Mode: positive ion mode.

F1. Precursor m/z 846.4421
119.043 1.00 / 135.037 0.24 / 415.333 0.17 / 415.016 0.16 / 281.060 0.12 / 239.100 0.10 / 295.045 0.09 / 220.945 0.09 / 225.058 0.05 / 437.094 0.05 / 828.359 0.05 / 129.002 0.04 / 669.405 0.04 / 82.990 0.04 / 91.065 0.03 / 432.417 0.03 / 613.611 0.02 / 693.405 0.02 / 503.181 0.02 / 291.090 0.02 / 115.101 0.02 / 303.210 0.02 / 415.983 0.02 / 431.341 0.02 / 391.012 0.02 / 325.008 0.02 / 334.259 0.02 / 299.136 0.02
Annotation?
Best ion formula, uncertain: C48H64NO12+. Another ion of the same compound would help confirm this. Much of the strong signal is not assigned to this ion. Observed at 758 s.

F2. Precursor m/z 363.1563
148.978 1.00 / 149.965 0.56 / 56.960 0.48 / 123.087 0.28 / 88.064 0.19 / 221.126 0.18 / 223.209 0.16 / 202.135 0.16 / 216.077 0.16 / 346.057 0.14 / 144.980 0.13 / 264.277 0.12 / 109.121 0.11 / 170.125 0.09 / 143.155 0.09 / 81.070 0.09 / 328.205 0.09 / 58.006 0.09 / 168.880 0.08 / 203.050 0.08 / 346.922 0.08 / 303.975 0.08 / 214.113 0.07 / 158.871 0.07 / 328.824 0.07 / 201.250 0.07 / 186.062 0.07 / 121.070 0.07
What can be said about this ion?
Best ion formula, uncertain: C21H24NaO4+. Another ion of the same compound would help confirm this. Much of the strong signal is not assigned to this ion. Observed at 758 s.

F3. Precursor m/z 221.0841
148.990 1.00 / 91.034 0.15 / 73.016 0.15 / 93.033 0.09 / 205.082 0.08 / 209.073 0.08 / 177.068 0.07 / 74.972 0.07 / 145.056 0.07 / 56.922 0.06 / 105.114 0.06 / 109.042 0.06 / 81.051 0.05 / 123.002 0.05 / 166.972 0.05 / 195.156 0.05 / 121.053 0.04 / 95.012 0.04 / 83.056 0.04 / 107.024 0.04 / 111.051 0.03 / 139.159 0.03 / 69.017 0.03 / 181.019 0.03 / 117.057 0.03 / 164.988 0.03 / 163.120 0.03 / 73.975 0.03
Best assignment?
Ranked ion formulas (unconfirmed): C9H17O4S+ 0.12. Observed at 758 s.

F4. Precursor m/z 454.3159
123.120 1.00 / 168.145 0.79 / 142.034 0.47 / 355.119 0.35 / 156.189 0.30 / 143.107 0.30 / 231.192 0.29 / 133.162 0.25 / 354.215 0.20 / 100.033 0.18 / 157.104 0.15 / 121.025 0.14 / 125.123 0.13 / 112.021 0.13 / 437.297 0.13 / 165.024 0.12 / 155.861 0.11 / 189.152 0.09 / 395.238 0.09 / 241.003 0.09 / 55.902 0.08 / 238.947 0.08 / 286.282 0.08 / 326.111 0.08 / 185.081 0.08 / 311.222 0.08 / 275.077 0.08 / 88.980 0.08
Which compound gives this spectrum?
Best ion formula, uncertain: C25H44NO6+. Much of the strong signal is not assigned to this ion. Observed at 758 s.

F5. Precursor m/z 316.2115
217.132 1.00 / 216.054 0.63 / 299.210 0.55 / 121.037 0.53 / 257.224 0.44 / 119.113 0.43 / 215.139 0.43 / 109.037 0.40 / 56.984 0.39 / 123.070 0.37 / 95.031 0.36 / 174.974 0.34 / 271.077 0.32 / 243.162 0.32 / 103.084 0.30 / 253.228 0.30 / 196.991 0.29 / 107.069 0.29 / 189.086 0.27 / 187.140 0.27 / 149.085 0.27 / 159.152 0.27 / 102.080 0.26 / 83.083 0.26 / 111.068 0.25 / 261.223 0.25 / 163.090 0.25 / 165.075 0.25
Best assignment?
Best ion formula, uncertain: C16H30NO5+. A better scan would help confirm this. Much of the strong signal is not assigned to this ion. Observed at 759 s.

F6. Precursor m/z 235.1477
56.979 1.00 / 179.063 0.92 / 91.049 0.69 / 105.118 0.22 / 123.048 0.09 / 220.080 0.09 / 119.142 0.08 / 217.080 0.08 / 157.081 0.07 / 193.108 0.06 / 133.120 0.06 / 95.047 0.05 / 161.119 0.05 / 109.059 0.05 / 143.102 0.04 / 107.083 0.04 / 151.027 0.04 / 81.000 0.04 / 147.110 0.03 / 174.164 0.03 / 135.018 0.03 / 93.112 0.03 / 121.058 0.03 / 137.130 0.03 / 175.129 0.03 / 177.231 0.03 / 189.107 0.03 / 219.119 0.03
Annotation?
Best ion formula, uncertain: C18H19+. A better scan would help confirm this. Much of the strong signal is not assigned to this ion. Observed at 759 s.

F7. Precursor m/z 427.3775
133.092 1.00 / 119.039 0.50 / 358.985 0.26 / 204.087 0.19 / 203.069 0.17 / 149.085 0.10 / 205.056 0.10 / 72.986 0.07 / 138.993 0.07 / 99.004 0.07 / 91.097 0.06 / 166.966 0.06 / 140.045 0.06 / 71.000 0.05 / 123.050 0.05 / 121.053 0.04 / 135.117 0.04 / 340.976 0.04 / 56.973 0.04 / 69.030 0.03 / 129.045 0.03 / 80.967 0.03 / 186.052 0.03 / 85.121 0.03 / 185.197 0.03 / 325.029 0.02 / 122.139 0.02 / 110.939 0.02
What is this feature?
Best ion formula, uncertain: C26H51O4+. A better scan would help confirm this. Much of the strong signal is not assigned to this ion. Observed at 759 s.

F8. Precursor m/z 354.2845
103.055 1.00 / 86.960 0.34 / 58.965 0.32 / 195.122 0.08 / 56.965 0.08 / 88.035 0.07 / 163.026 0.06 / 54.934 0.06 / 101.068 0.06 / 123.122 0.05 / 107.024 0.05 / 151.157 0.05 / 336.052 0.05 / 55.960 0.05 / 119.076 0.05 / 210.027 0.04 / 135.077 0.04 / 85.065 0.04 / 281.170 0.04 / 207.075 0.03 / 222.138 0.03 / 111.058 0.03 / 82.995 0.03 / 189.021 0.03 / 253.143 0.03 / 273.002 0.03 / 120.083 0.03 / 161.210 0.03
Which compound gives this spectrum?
Best ion formula, uncertain: C17H40NO6+. A better scan would help confirm this. Observed at 759 s.

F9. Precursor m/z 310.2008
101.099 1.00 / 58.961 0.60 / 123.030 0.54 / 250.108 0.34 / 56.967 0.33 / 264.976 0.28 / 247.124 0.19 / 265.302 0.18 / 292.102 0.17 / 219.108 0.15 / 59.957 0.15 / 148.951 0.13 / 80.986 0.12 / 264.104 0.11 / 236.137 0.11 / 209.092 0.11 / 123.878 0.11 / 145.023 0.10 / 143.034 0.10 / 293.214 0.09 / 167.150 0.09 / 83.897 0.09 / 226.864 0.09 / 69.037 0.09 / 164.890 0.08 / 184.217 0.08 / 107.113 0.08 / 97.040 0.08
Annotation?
Best ion formula, uncertain: C17H28NO4+. A better scan would help confirm this. Much of the strong signal is not assigned to this ion. Observed at 759 s.

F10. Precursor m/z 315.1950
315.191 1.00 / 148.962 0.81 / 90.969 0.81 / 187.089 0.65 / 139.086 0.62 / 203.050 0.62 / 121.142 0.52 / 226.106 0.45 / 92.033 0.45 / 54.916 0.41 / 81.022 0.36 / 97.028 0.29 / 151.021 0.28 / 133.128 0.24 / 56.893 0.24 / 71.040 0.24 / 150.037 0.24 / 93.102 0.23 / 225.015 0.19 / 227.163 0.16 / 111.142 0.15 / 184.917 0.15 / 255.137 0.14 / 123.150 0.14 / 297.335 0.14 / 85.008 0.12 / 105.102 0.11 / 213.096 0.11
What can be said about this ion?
No annotation. Observed at 760 s.

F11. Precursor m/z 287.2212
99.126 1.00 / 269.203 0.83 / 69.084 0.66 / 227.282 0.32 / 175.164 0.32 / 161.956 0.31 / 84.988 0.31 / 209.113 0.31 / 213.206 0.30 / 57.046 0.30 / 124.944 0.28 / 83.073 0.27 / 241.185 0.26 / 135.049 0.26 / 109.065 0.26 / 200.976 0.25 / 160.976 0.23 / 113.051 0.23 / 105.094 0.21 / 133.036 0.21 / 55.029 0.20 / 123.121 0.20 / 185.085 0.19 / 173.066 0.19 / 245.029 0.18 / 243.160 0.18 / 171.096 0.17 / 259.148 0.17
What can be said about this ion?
Unknown. Observed at 760 s.

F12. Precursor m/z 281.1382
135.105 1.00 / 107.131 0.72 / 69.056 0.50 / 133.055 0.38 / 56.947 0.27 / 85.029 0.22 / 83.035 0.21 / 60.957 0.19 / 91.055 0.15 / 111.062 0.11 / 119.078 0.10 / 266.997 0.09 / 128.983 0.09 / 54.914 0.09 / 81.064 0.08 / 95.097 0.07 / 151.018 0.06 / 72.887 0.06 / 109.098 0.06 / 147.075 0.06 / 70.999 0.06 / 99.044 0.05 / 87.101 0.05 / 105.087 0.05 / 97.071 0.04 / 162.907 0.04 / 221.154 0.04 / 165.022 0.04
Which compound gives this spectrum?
The ion is C15H21O5+. A better scan would help confirm this. Much of the strong signal is not assigned to this ion. Observed at 760 s.

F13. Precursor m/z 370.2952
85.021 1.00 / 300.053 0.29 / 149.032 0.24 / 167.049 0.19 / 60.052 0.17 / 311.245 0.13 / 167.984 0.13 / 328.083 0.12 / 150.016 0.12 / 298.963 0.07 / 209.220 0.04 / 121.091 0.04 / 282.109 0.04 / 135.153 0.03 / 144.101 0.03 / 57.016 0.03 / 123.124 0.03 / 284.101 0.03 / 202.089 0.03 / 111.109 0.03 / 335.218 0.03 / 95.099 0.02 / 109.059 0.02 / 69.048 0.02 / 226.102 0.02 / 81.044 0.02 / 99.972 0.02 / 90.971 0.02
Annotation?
Best ion formula, uncertain: C21H40NO4+. Much of the strong signal is not assigned to this ion. Observed at 760 s.

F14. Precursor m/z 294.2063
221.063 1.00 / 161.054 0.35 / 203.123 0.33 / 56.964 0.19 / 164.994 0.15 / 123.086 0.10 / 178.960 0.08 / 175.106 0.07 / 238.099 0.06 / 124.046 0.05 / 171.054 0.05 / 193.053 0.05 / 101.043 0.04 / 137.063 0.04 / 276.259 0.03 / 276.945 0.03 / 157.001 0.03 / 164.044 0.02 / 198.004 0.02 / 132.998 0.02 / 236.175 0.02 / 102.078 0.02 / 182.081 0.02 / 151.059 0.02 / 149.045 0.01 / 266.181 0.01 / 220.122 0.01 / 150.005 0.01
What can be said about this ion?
Best ion formula, uncertain: C17H28NO3+. Much of the strong signal is not assigned to this ion. Observed at 761 s.

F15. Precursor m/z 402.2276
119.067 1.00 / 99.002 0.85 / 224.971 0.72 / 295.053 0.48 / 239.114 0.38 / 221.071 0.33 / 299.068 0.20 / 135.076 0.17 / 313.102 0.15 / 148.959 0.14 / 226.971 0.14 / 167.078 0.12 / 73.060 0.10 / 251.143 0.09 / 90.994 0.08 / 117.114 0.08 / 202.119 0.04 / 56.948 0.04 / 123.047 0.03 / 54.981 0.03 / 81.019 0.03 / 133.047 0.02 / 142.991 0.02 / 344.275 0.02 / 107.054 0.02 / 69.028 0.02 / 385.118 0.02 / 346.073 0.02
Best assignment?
Reads as siloxane background ion. A better scan would help confirm this. Observed at 761 s.

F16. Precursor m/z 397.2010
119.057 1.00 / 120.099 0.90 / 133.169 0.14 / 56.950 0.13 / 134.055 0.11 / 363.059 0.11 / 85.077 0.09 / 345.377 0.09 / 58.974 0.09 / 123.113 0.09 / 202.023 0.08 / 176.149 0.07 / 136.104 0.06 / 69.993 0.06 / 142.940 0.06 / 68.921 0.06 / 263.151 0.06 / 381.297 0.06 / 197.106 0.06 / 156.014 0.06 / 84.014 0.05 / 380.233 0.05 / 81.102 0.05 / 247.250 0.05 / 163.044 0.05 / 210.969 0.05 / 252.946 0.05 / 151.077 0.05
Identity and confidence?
The ion is C24H29O5+. A better scan would help confirm this. Much of the strong signal is not assigned to this ion. Observed at 761 s.

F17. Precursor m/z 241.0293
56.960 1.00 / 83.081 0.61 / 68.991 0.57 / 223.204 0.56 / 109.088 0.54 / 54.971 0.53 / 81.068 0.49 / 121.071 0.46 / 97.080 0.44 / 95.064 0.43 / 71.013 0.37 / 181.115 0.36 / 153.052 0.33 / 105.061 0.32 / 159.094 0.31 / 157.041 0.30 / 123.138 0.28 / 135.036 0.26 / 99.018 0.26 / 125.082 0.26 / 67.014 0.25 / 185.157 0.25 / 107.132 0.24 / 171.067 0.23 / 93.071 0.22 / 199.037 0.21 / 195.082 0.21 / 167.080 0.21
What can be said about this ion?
Unknown. Observed at 761 s.

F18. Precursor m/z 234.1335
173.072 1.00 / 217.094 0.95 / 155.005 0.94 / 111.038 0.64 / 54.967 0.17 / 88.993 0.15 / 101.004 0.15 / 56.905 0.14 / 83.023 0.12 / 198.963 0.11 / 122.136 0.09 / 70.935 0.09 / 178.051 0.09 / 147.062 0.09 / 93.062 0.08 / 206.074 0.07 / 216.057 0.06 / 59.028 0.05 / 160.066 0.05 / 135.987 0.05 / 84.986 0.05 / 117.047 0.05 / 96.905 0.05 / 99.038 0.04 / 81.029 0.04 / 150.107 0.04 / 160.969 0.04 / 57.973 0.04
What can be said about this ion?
Best ion formula, uncertain: C10H20NO5+. Much of the strong signal is not assigned to this ion. Observed at 761 s.

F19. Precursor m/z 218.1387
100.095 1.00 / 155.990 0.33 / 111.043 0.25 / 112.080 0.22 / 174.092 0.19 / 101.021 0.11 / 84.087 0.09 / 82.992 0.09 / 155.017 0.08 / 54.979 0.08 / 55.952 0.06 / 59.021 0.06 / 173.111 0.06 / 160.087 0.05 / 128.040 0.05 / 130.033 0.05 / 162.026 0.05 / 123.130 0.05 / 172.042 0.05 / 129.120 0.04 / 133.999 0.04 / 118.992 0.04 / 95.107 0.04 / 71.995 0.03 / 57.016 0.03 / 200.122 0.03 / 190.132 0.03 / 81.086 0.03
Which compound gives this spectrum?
Best ion formula, uncertain: C10H20NO4+. Much of the strong signal is not assigned to this ion. Observed at 761 s.

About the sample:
Organism: Homo sapiens
Instrument: Orbitrap Eclipse
Study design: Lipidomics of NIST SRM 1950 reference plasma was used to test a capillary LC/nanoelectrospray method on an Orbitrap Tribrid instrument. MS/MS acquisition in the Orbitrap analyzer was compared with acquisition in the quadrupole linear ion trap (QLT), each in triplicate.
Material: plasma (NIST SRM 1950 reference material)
Method: MS/MS in quadrupole linear ion trap
Dataset: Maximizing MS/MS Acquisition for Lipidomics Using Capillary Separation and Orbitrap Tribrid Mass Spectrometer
Keywords: lipidomics, nanoLC, tribrid instrument
